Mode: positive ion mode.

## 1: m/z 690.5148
60.045   0.077 (C2H6NO+)
83.086   0.048 (C6H11+)
97.101   0.030
109.101   0.034
216.196   0.129 (C12H26NO2+)
266.284   0.205 (C18H36N+)
284.295   0.203 (C18H38NO+)
301.693   0.219
456.503   0.041
464.445   0.067
482.457   1.000 (C30H60NO3+)
482.496   0.050
500.467   0.423 (C30H62NO4+)
690.516   0.091 (precursor)
ID: Probably HexCer 31:1;O4, C37H71NO10, as [M+H]+. (p = 0.78). Retention time: 13.4 min.

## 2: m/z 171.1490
55.055   0.011
72.045   0.226 (C3H6NO+ (C6H13N lost))
83.086   0.059 (C6H11+ (C3H8N2O lost))
89.071   0.462 (C3H9N2O+ (C6H10 lost))
100.112   0.054 (C6H14N+ (C3H5NO lost))
130.159   0.012
171.149   1.000 (precursor)
ID: Ion C9H19N2O+, likely [M+H]+ of C9H18N2O; structure open. (p = 0.90). Retention time: 13.4 min.
Chance of each structure for C9H18N2O [M+H]+: 3-Cyclohexyl-1,1-dimethylurea, CN(C)C(=O)NC1CCCCC1 28%; none of these 72%

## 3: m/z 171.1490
55.055   0.010
72.045   0.217 (C3H6NO+ (C6H13N lost))
83.086   0.052 (C6H11+ (C3H8N2O lost))
89.071   0.446 (C3H9N2O+ (C6H10 lost))
100.112   0.049 (C6H14N+ (C3H5NO lost))
130.159   0.015
171.149   1.000 (precursor)
ID: Ion C9H19N2O+, likely [M+H]+ of C9H18N2O; structure open. (p = 0.90). Retention time: 13.3 min.
Chance of each structure for C9H18N2O [M+H]+: 3-Cyclohexyl-1,1-dimethylurea, CN(C)C(=O)NC1CCCCC1 28%; none of these 72%

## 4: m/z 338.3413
57.071   0.096 (C4H9+)
69.071   0.146 (C5H9+)
71.086   0.085 (C5H11+)
81.070   0.100 (C6H9+)
83.086   0.182 (C6H11+)
95.086   0.112 (C7H11+)
97.102   0.175 (C7H13+)
109.101   0.075 (C8H13+)
111.117   0.116 (C8H15+)
135.117   0.081 (C10H15+)
217.010   0.082
303.304   0.135 (C22H39+ (H2O + NH3 lost))
321.315   0.202 (C22H41O+ (NH3 lost))
338.341   1.000 (precursor)
ID: Ion C22H44NO+, likely [M+H]+ of C22H43NO; structure open. Likely class: Fatty Acyls. (p = 0.95). Retention time: 13.2 min.

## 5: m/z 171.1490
72.045   0.219 (C3H6NO+ (C6H13N lost))
83.086   0.061 (C6H11+ (C3H8N2O lost))
89.071   0.419 (C3H9N2O+ (C6H10 lost))
100.112   0.059 (C6H14N+ (C3H5NO lost))
130.159   0.012
171.149   1.000 (precursor)
ID: Ion C9H19N2O+, likely [M+H]+ of C9H18N2O; structure open. (p = 0.89). Retention time: 13.6 min.
Chance of each structure for C9H18N2O [M+H]+: 3-Cyclohexyl-1,1-dimethylurea, CN(C)C(=O)NC1CCCCC1 28%; none of these 72%

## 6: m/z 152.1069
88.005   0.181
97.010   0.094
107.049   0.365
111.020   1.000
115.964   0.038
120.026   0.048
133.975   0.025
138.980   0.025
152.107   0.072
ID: Ion formula probably C9H14NO+. Much of the strong signal is not assigned to this ion. Retention time: 13.2 min.

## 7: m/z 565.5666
220.946   0.058
220.967   0.127
220.979   0.127
281.295   0.313 (C18H37N2+)
282.279   1.000 (C18H36NO+)
299.306   0.268 (C18H39N2O+)
301.694   0.051
309.327   0.270 (C20H41N2+)
310.310   0.946 (C20H40NO+)
327.337   0.242 (C20H43N2O+)
360.285   0.032
541.463   0.033
547.554   0.030
565.565   0.339 (precursor)
ID: [M+H]+ of C36H72N2O2; probably N-[2-(hexadecanoylamino)ethyl]octadecanamide, CCCCCCCCCCCCCCCCCC(=O)NCCNC(=O)CCCCCCCCCCCCCCC or a near isomer. (p = 0.72). Retention time: 13.4 min.
Chance of each structure for C36H72N2O2 [M+H]+: N-[2-(hexadecanoylamino)ethyl]octadecanamide, CCCCCCCCCCCCCCCCCC(=O)NCCNC(=O)CCCCCCCCCCCCCCC 72%; none of these 28%

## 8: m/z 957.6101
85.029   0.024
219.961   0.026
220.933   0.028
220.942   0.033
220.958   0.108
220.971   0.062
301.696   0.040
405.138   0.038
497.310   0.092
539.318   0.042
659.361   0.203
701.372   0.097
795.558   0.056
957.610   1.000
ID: Losses from the precursor: C6H10O5 to 795.558. By mass alone: 85.029 C4H5O2+. Retention time: 13.6 min.

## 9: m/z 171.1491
55.055   0.011
72.045   0.228 (C3H6NO+ (C6H13N lost))
83.086   0.060 (C6H11+ (C3H8N2O lost))
89.071   0.456 (C3H9N2O+ (C6H10 lost))
100.112   0.045 (C6H14N+ (C3H5NO lost))
130.159   0.010
171.149   1.000 (precursor)
ID: Ion C9H19N2O+, likely [M+H]+ of C9H18N2O; structure open. (p = 0.90). Retention time: 13.2 min.
Chance of each structure for C9H18N2O [M+H]+: 3-Cyclohexyl-1,1-dimethylurea, CN(C)C(=O)NC1CCCCC1 28%; none of these 72%

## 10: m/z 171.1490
55.055   0.014
72.045   0.256 (C3H6NO+ (C6H13N lost))
83.086   0.063 (C6H11+ (C3H8N2O lost))
89.071   0.496 (C3H9N2O+ (C6H10 lost))
100.113   0.051 (C6H14N+ (C3H5NO lost))
130.159   0.012
171.149   1.000 (precursor)
ID: Ion C9H19N2O+, likely [M+H]+ of C9H18N2O; structure open. (p = 0.90). Retention time: 13.5 min.
Chance of each structure for C9H18N2O [M+H]+: 3-Cyclohexyl-1,1-dimethylurea, CN(C)C(=O)NC1CCCCC1 28%; none of these 72%

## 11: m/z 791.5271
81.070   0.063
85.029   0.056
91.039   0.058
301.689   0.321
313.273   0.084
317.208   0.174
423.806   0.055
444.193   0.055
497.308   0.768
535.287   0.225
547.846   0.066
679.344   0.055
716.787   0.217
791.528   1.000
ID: By mass alone: 91.039 C3H7O3+, 85.029 C4H5O2+, 81.070 C6H9+. Retention time: 13.6 min.

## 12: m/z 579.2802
115.037   0.045 (C3H8NaO3+)
124.030   0.033
145.845   0.031
230.993   0.066
249.004   0.041
254.976   0.029
301.680   0.064
301.701   0.158
341.051   0.101 (C9H18NaO10S+)
353.266   1.000 (C19H38NaO4+)
445.137   0.030
460.520   0.032
547.322   0.037
579.282   0.207 (precursor)
ID: Probably SQMG 16:0, C25H48O11S, as [M+Na]+. (p = 0.70). Retention time: 13.5 min.

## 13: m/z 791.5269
57.071   0.034 (C4H9+)
71.086   0.042 (C5H11+)
81.070   0.034 (C6H9+)
85.029   0.051 (C4H5O2+)
95.086   0.040 (C7H11+)
109.101   0.044 (C8H13+)
243.084   0.031 (C9H16NaO6+)
301.697   0.141
313.274   0.132 (C19H37O3+)
317.209   0.141 (C18H30NaO3+)
497.308   0.486 (C25H46NaO8+)
535.287   0.204 (C27H44NaO9+)
716.755   0.080
791.527   1.000 (precursor)
ID: Ion formula probably C43H76NaO11+. (p = 0.68). Retention time: 13.3 min.

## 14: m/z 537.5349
67.944   0.022
172.206   0.020
281.295   0.292 (C18H37N2+)
282.279   1.000 (C18H36NO+)
299.306   0.267 (C18H39N2O+)
301.689   0.028
537.536   0.171 (precursor)
ID: [M+H]+ of C34H68N2O2; probably N-[2-(hexadecanoylamino)ethyl]hexadecanamide, CCCCCCCCCCCCCCCC(=O)NCCNC(=O)CCCCCCCCCCCCCCC or a near isomer. Likely class: Fatty Acyls. (p = 0.72). Retention time: 13.6 min.
Chance of each structure for C34H68N2O2 [M+H]+: N-[2-(hexadecanoylamino)ethyl]hexadecanamide, CCCCCCCCCCCCCCCC(=O)NCCNC(=O)CCCCCCCCCCCCCCC 72%; 2-hexyl-N-[2-(2-hexyldecanoylamino)ethyl]decanamide, CCCCCCCCC(CCCCCC)C(=O)NCCNC(=O)C(CCCCCC)CCCCCCCC 4%; none of these 24%

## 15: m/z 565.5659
95.028   0.039
112.935   0.032
281.295   0.299 (C18H37N2+)
282.279   0.920 (C18H36NO+)
299.305   0.303 (C18H39N2O+)
301.683   0.115
301.705   0.127
309.326   0.296 (C20H41N2+)
310.310   1.000 (C20H40NO+)
314.192   0.033
327.337   0.250 (C20H43N2O+)
433.715   0.039
547.658   0.031
565.566   0.303 (precursor)
ID: [M+H]+ of C36H72N2O2; probably N-[2-(hexadecanoylamino)ethyl]octadecanamide, CCCCCCCCCCCCCCCCCC(=O)NCCNC(=O)CCCCCCCCCCCCCCC or a near isomer. (p = 0.72). Retention time: 13.6 min.
Chance of each structure for C36H72N2O2 [M+H]+: N-[2-(hexadecanoylamino)ethyl]octadecanamide, CCCCCCCCCCCCCCCCCC(=O)NCCNC(=O)CCCCCCCCCCCCCCC 72%; none of these 28%

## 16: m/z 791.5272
57.071   0.031 (C4H9+)
61.029   0.031 (C2H5O2+)
71.086   0.040 (C5H11+)
85.029   0.052 (C4H5O2+)
91.039   0.041 (C3H7O3+)
95.086   0.032 (C7H11+)
97.029   0.037 (C5H5O2+)
243.084   0.041 (C9H16NaO6+)
301.689   0.041
313.273   0.078 (C19H37O3+)
317.208   0.117
497.308   0.533 (C25H46NaO8+)
535.287   0.265 (C27H44NaO9+)
791.527   1.000 (precursor)
ID: Ion formula probably C43H76NaO11+. (p = 0.68). Retention time: 13.2 min.

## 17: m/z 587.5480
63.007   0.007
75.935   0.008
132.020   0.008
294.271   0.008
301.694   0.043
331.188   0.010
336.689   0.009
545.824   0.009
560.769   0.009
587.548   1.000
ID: The ion is C36H72N2NaO2+. Another ion of the same compound would help confirm this. Retention time: 13.1 min.

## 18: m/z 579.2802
68.053   0.036
115.037   0.060 (C3H8NaO3+)
121.958   0.035
124.029   0.039
183.138   0.055 (C11H19O2+)
230.993   0.082
249.003   0.043
270.059   0.037
301.696   0.193
341.051   0.144
353.266   1.000 (C19H38NaO4+)
433.394   0.041
574.635   0.041
579.282   0.185 (precursor)
ID: A weak lead: SQMG 16:0, C25H48O11S, [M+Na]+. (p = 0.55). Retention time: 13.4 min.

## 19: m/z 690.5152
60.045   0.073 (C2H6NO+)
81.071   0.061 (C6H9+)
95.086   0.058 (C7H11+)
97.102   0.025
109.102   0.026
216.195   0.107 (C12H26NO2+)
254.284   0.036
266.284   0.196 (C18H36N+)
284.295   0.205 (C18H38NO+)
301.696   0.059
464.446   0.085 (C30H58NO2+)
482.457   1.000 (C30H60NO3+)
500.467   0.392 (C30H62NO4+)
690.521   0.453 (precursor)
ID: Probably HexCer 31:1;O4, C37H71NO10, as [M+H]+. (p = 0.80). Retention time: 13.3 min.

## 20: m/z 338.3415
57.071   0.117 (C4H9+)
69.071   0.176 (C5H9+)
71.086   0.108 (C5H11+)
81.070   0.122 (C6H9+)
83.086   0.219 (C6H11+)
95.086   0.142 (C7H11+)
97.102   0.209 (C7H13+)
109.101   0.083 (C8H13+)
111.117   0.119 (C8H15+)
135.117   0.097 (C10H15+)
256.263   0.083 (C16H34NO+ (C6H10 lost))
303.305   0.149 (C22H39+ (H2O + NH3 lost))
321.315   0.218 (C22H41O+ (NH3 lost))
338.341   1.000 (precursor)
ID: A weak lead: FA 22:1 amide, C22H43NO, [M+H]+. (p = 0.58). Retention time: 13.3 min.

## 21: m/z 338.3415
57.071   0.138 (C4H9+)
69.071   0.187 (C5H9+)
71.086   0.108 (C5H11+)
81.070   0.129 (C6H9+)
83.086   0.260 (C6H11+)
95.086   0.163 (C7H11+)
97.102   0.228 (C7H13+)
109.102   0.115 (C8H13+)
111.117   0.125 (C8H15+)
135.117   0.101 (C10H15+)
256.263   0.114 (C16H34NO+ (C6H10 lost))
303.304   0.163 (C22H39+ (H2O + NH3 lost))
321.315   0.228 (C22H41O+ (NH3 lost))
338.341   1.000 (precursor)
ID: Ion C22H44NO+, likely [M+H]+ of C22H43NO; structure open. (p = 0.95). Retention time: 13.4 min.

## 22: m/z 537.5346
120.981   0.021
281.295   0.311 (C18H37N2+)
282.279   1.000 (C18H36NO+)
299.306   0.306 (C18H39N2O+)
301.691   0.130
537.534   0.187 (precursor)
ID: [M+H]+ of C34H68N2O2; probably N-[2-(hexadecanoylamino)ethyl]hexadecanamide, CCCCCCCCCCCCCCCC(=O)NCCNC(=O)CCCCCCCCCCCCCCC or a near isomer. Likely class: Fatty Acyls. (p = 0.72). Retention time: 13.3 min.
Chance of each structure for C34H68N2O2 [M+H]+: N-[2-(hexadecanoylamino)ethyl]hexadecanamide, CCCCCCCCCCCCCCCC(=O)NCCNC(=O)CCCCCCCCCCCCCCC 72%; 2-hexyl-N-[2-(2-hexyldecanoylamino)ethyl]decanamide, CCCCCCCCC(CCCCCC)C(=O)NCCNC(=O)C(CCCCCC)CCCCCCCC 4%; none of these 24%

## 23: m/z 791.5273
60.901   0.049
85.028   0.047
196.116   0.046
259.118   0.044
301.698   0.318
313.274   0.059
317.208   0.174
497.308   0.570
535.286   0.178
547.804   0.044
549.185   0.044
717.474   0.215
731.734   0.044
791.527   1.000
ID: By mass alone: 85.028 C4H5O2+. Retention time: 13.5 min.

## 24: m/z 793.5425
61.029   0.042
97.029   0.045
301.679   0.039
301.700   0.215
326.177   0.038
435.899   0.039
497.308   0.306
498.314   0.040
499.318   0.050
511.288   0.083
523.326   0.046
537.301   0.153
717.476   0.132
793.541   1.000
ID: By mass alone: 97.029 C5H5O2+. Retention time: 13.2 min.

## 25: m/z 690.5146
60.045   0.089 (C2H6NO+)
67.055   0.033
81.070   0.033
83.086   0.032
95.086   0.054 (C7H11+)
97.102   0.027
216.196   0.098 (C12H26NO2+)
254.284   0.039
266.284   0.212 (C18H36N+)
284.294   0.247 (C18H38NO+)
301.691   0.066
464.447   0.069 (C30H58NO2+)
482.457   1.000 (C30H60NO3+)
500.467   0.428 (C30H62NO4+)
ID: Probably HexCer 31:1;O4, C37H71NO10, as [M+H]+. (p = 0.80). Retention time: 13.2 min.

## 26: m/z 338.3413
57.071   0.126 (C4H9+)
69.071   0.194 (C5H9+)
71.086   0.128 (C5H11+)
81.070   0.125 (C6H9+)
83.086   0.235 (C6H11+)
95.086   0.132 (C7H11+)
97.102   0.232 (C7H13+)
109.101   0.100 (C8H13+)
111.117   0.108 (C8H15+)
114.092   0.092 (C6H12NO+)
135.117   0.108 (C10H15+)
303.305   0.148 (C22H39+ (H2O + NH3 lost))
321.315   0.239 (C22H41O+ (NH3 lost))
338.341   1.000 (precursor)
ID: Ion C22H44NO+, likely [M+H]+ of C22H43NO; structure open. Likely class: Fatty Acyls. (p = 0.95). Retention time: 13.5 min.

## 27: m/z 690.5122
60.045   0.059 (C2H6NO+)
81.070   0.065 (C6H9+)
201.787   0.046
216.196   0.087 (C12H26NO2+)
220.916   0.048
220.947   0.160
220.959   0.217
254.284   0.060 (C17H36N+)
266.284   0.199 (C18H36N+)
284.294   0.254
301.693   0.091
420.403   0.054
482.457   1.000 (C30H60NO3+)
500.467   0.464 (C30H62NO4+)
ID: Probably HexCer 31:1;O4, C37H71NO10, as [M+H]+. (p = 0.76). Retention time: 13.5 min.

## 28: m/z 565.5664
71.086   0.036
95.086   0.039
173.816   0.037
187.089   0.038
281.295   0.274 (C18H37N2+)
282.279   1.000 (C18H36NO+)
299.305   0.245 (C18H39N2O+)
301.680   0.056
301.701   0.213
309.326   0.320
310.310   1.000 (C20H40NO+)
327.337   0.223 (C20H43N2O+)
547.550   0.036
565.565   0.346 (precursor)
ID: [M+H]+ of C36H72N2O2; probably N-[2-(hexadecanoylamino)ethyl]octadecanamide, CCCCCCCCCCCCCCCCCC(=O)NCCNC(=O)CCCCCCCCCCCCCCC or a near isomer. (p = 0.72). Retention time: 13.1 min.
Chance of each structure for C36H72N2O2 [M+H]+: N-[2-(hexadecanoylamino)ethyl]octadecanamide, CCCCCCCCCCCCCCCCCC(=O)NCCNC(=O)CCCCCCCCCCCCCCC 72%; none of these 28%

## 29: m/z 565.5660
57.071   0.029
195.138   0.036
209.842   0.034
281.236   0.031
281.295   0.310 (C18H37N2+)
282.279   1.000 (C18H36NO+)
299.305   0.210
301.684   0.143
301.706   0.095
309.326   0.252 (C20H41N2+)
310.310   0.939 (C20H40NO+)
327.337   0.220 (C20H43N2O+)
547.868   0.038
565.566   0.361 (precursor)
ID: [M+H]+ of C36H72N2O2; probably N-[2-(hexadecanoylamino)ethyl]octadecanamide, CCCCCCCCCCCCCCCCCC(=O)NCCNC(=O)CCCCCCCCCCCCCCC or a near isomer. Likely class: Fatty Acyls. (p = 0.72). Retention time: 13.5 min.
Chance of each structure for C36H72N2O2 [M+H]+: N-[2-(hexadecanoylamino)ethyl]octadecanamide, CCCCCCCCCCCCCCCCCC(=O)NCCNC(=O)CCCCCCCCCCCCCCC 72%; none of these 28%

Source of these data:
Organism listed for the study: Synechococcus and Environmental
Mass spectrometer: Q-Exactive HF
Study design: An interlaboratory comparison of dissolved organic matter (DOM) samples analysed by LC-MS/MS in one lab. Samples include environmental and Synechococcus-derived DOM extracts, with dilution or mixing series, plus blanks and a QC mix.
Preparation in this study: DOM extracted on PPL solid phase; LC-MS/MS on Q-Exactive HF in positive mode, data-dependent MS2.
This injection: method: Q-Exactive HF, positive mode, MS2
Project: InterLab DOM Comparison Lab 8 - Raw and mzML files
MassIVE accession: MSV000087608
